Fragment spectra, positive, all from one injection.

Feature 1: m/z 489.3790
311.2934 (999, C20H39O2+), 312.2954 (140), 133.0830 (130), 89.0595 (79), 487.3704 (62), 239.1466 (58), 197.1340 (49), 487.3253 (41), 259.7930 (37), 313.2929 (35), 321.1250 (34), 486.4695 (34), 489.3779 (32, C27H53O7+ (precursor)), 84.0784 (31)
Call: Ion formula C27H53O7+; adduct and structure open. A better scan would help confirm this. (p = 0.91). Eluted at 8.5 min.

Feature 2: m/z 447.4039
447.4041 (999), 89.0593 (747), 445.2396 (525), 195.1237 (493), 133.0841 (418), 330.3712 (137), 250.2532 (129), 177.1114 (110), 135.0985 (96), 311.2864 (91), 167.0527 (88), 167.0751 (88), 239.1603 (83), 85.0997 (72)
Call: Ion formula C26H55O5+; adduct and structure open. A better scan would help confirm this. Eluted at 8.5 min.

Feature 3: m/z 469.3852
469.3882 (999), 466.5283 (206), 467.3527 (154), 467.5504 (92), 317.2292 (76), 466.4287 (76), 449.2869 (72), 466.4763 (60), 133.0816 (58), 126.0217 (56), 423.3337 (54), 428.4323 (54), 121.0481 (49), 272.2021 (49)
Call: Tentative composition C26H54NaO5+. This ion alone may not settle the call. Eluted at 8.5 min.

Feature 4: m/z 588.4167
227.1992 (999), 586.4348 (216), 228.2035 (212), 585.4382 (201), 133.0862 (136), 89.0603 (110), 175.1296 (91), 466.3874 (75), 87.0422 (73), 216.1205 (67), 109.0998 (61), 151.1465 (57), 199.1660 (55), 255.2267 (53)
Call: Small ions: 133.0862 C6H13O3+, 89.0603 C4H9O2+. No formula scored well. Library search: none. Eluted at 8.5 min.

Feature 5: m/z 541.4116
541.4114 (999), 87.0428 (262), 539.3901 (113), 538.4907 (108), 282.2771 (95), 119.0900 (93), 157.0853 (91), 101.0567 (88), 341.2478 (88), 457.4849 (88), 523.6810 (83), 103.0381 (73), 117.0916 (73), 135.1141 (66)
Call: Small ions: 117.0916 C6H13O2+, 103.0381 C4H7O3+, 87.0428 C4H7O2+. No formula scored well. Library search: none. Eluted at 8.5 min.

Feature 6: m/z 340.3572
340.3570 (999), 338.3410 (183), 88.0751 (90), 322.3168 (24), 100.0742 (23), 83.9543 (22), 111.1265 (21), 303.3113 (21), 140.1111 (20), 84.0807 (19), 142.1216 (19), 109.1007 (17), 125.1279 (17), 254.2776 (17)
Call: Ion C22H46NO+, likely [M+H]+ of C22H45NO; structure open. Eluted at 8.5 min.

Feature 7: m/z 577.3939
227.1992 (999, C14H27O2+), 117.0897 (188), 228.2006 (133), 86.0566 (132), 575.3723 (129), 175.1357 (112), 115.0728 (87), 89.0580 (84), 144.1052 (82), 233.1771 (79), 95.0850 (70, C7H11+), 176.1310 (60), 322.2685 (59), 117.0484 (57)
Call: Tentative composition C30H57O10+. A better scan would help confirm this. (p = 0.74). Eluted at 8.6 min.
Possible structures for C30H56O10 [M+H]+ (probability): CCCCCCCCCCCC(O)CC(=O)OC(CCCCCCC)CC(=O)OC1OC(CO)C(O)C(O)C1O (0.08) | C=C(C)C(=O)OCCOCCOCCOCCOCCOCCOCCOC(=O)CCCCCCCCCCC (0.06) | CCCCCCCCCCCC(CC(=O)OC(=O)CC(O)CCCCCCC)OC1OC(CO)C(O)C(O)C1O (0.04) | something else (0.82)

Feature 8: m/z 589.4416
227.1992 (999, C14H27O2+), 117.0912 (430, C6H13O2+), 175.1344 (371), 115.1108 (358, C7H15O+), 291.2160 (250, C15H31O5+), 173.1487 (184), 233.1768 (173), 228.2077 (148), 586.4022 (142), 587.4194 (133), 174.1465 (130), 199.1654 (121), 87.0446 (110, C4H7O2+), 234.8090 (106)
Call: Tentative composition C36H61O6+. A better scan would help confirm this. (p = 0.68). Eluted at 8.6 min.

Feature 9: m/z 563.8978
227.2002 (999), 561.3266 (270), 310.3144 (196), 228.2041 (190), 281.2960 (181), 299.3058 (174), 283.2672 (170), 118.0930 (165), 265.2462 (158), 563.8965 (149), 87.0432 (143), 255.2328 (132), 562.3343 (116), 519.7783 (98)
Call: Small ions: 87.0432 C4H7O2+. No formula scored well. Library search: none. Eluted at 8.6 min.

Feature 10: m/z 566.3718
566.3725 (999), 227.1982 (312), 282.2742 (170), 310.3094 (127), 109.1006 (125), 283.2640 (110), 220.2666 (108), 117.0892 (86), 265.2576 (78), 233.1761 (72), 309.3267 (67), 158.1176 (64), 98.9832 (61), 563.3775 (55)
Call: Small ions: 158.1176 C8H16NO2+, 109.1006 C8H13+. No formula scored well. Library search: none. Eluted at 8.6 min.

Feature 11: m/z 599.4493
599.4496 (999, C32H64NaO8+ (precursor)), 173.1528 (98, C10H21O2+), 115.1091 (51), 117.0889 (50), 81.0293 (48), 214.1563 (48), 185.1315 (37, C14H17+), 243.1743 (36, C17H23O+), 87.0429 (27, C4H7O2+), 175.1351 (21), 227.1986 (21, C14H27O2+), 231.1954 (19, C13H27O3+), 174.1431 (18), 597.4274 (18)
Call: Tentative composition C32H64NaO8+. A better scan would help confirm this. (p = 0.74). Eluted at 8.6 min.

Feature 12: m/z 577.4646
339.3238 (999, C22H43O2+), 340.3291 (269), 117.0902 (143, C6H13O2+), 86.0575 (141), 175.1322 (94, C9H19O3+), 233.1757 (82, C12H25O4+), 133.0832 (56), 89.0582 (50), 577.4694 (45, C32H65O8+ (precursor)), 341.3361 (43), 144.0875 (40), 227.2005 (38), 117.0547 (37), 255.2299 (37)
Call: Ion C32H65O8+, likely [M+H]+ of C32H64O8; structure open. (p = 0.88). Eluted at 8.6 min.
Possible structures for C32H64O8 [M+H]+ (probability): CCCCCCCCCCCCCCCCCC(=O)OCCCCOCCOCCOCCOCCOCCO (0.11) | CCCCCCCCCCCCCCCCCCCC(=O)OCCOCCOCCOCCOCCOCCO (in silico) (0.10) | something else (0.79)

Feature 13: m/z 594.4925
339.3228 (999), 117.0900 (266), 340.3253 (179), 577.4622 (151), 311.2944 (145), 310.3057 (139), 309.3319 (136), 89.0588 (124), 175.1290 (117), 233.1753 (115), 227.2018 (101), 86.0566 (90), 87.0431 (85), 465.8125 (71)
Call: Tentative composition C32H68NO8+. This ion alone may not settle the call. Some main peaks are unassigned, so the spectrum may be mixed. Eluted at 8.6 min.

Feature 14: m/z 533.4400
339.3250 (999, C22H43O2+), 227.1992 (287, C14H27O2+), 340.3274 (133), 531.3620 (104), 282.2801 (98), 175.1346 (95), 117.0919 (85), 230.9780 (57), 533.4470 (53), 133.0829 (42), 195.1494 (41), 531.3115 (40), 105.0449 (39), 185.9295 (39)
Call: Ion C30H61O7+, likely [M+H]+ of C30H60O7; structure open. A better scan would help confirm this. (p = 0.77). Eluted at 8.6 min.
Possible structures for C30H60O7 [M+H]+ (probability): CCCCCCCCCCCCCCCCCCCC(=O)OCCOCCOCCOCCOCCO (in silico) (0.16) | something else (0.84)

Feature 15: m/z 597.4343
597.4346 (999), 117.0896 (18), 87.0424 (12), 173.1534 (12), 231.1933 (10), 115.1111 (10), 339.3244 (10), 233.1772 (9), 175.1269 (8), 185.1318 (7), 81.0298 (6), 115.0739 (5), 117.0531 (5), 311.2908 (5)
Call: Tentative composition C32H62NaO8+. This ion alone may not settle the call. Eluted at 8.7 min.

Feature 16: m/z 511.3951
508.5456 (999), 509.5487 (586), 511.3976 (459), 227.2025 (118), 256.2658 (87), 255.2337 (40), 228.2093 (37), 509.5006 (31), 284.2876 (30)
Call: Tentative composition C28H56NaO6+. A better scan would help confirm this. Some main peaks are unassigned, so the spectrum may be mixed. Eluted at 8.7 min.

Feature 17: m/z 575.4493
199.1684 (999, C12H23O2+), 227.1995 (942, C14H27O2+), 228.2022 (162), 311.2907 (108), 171.1322 (76), 339.3330 (57), 573.3635 (55), 200.1751 (52), 117.0894 (46), 200.1411 (42), 256.2310 (41), 86.0609 (35), 255.2266 (32), 99.0802 (31)
Call: Tentative composition C32H63O8+. A better scan would help confirm this. (p = 0.82). Eluted at 8.7 min.

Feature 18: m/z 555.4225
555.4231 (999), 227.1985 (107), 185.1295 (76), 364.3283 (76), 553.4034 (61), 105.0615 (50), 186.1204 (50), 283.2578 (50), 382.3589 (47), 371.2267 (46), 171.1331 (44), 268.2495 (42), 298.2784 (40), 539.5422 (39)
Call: Ion formula C30H60NaO7+; adduct and structure open. A better scan would help confirm this. Eluted at 8.7 min.

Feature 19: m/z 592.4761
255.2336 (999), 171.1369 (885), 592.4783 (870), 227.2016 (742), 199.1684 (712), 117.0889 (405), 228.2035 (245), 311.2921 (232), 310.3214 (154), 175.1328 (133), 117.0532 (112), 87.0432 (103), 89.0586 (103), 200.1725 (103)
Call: Small ions: 89.0586 C4H9O2+, 87.0432 C4H7O2+. No formula scored well. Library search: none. Eluted at 8.7 min.

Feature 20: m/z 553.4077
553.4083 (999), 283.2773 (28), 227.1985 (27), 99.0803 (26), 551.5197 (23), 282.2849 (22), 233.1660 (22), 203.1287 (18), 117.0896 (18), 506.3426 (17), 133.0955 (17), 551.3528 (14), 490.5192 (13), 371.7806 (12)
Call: Tentative composition C30H58NaO7+. This ion alone may not settle the call. Eluted at 8.7 min.

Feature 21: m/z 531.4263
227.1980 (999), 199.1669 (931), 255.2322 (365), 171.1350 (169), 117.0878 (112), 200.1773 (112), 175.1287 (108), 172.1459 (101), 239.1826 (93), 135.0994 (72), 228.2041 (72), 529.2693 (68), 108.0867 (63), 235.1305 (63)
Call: Tentative composition C30H59O7+. A better scan would help confirm this. Some main peaks are unassigned, so the spectrum may be mixed. Eluted at 8.7 min.

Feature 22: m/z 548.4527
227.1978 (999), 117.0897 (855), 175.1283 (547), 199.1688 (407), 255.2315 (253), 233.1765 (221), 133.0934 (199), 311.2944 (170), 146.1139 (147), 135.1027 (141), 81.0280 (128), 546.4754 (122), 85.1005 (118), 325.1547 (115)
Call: Tentative composition C30H62NO7+. A better scan would help confirm this. Eluted at 8.7 min.

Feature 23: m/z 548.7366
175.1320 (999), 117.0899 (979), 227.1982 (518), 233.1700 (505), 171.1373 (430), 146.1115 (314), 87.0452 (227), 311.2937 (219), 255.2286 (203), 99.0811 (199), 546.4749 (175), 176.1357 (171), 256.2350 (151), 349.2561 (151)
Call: Small ions: 99.0811 C6H11O+. No formula scored well. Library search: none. Eluted at 8.8 min.

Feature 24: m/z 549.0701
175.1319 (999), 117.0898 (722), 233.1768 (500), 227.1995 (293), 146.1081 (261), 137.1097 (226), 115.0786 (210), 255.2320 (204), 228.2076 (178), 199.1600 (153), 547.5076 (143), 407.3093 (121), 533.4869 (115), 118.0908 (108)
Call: No formula scored well. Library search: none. Eluted at 8.8 min.

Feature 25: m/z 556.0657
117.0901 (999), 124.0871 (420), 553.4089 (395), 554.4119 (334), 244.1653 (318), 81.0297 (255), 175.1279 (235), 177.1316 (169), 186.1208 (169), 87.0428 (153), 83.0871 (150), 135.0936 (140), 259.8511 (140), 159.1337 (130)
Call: Small ions: 87.0428 C4H7O2+. No formula scored well. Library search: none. Eluted at 8.8 min.

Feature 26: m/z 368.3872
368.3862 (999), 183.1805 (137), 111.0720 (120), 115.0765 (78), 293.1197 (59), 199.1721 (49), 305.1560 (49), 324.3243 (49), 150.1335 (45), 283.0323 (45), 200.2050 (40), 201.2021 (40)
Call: Tentative composition C24H50NO+. A better scan would help confirm this. Eluted at 8.8 min.

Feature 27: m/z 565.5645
565.5680 (999, C36H73N2O2+ (precursor)), 282.2793 (644, C18H36NO+), 310.3112 (626, C20H40NO+), 327.3364 (209, C20H43N2O+), 283.2825 (172), 281.2945 (169, C18H37N2+), 299.3029 (167), 311.3112 (153), 117.0903 (75, C6H13O2+), 309.3271 (65, C20H41N2+), 312.3180 (63), 328.3376 (50), 300.3094 (40), 132.1033 (40)
Call: [M+H]+ of C36H72N2O2; probably N-[2-(hexadecanoylamino)ethyl]octadecanamide, CCCCCCCCCCCCCCCCCC(=O)NCCNC(=O)CCCCCCCCCCCCCCC or a near isomer. A better scan would help confirm this. (p = 0.73). Eluted at 8.8 min.
Possible structures for C36H72N2O2 [M+H]+ (probability): N-[2-(hexadecanoylamino)ethyl]octadecanamide, CCCCCCCCCCCCCCCCCC(=O)NCCNC(=O)CCCCCCCCCCCCCCC (0.73) | something else (0.27)

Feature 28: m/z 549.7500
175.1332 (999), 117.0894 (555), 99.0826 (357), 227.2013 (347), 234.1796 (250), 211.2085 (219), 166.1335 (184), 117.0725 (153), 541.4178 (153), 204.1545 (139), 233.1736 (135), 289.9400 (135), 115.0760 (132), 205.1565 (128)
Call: Small ions: 115.0760 C6H11O2+. No formula scored well. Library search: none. Eluted at 8.9 min.

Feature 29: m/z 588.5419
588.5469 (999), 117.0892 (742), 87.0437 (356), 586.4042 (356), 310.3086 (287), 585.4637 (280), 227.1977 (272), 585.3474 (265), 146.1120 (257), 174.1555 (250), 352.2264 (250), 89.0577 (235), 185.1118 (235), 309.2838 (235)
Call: Small ions: 87.0437 C4H7O2+. No formula scored well. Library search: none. Eluted at 8.9 min.

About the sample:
Species: Homo sapiens
Instrument: maXis
Study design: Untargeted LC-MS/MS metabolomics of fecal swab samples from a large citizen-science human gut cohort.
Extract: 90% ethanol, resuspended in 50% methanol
Clinical group: healthy
Material: feces
Data set: AmericanGut3K dataset
MassIVE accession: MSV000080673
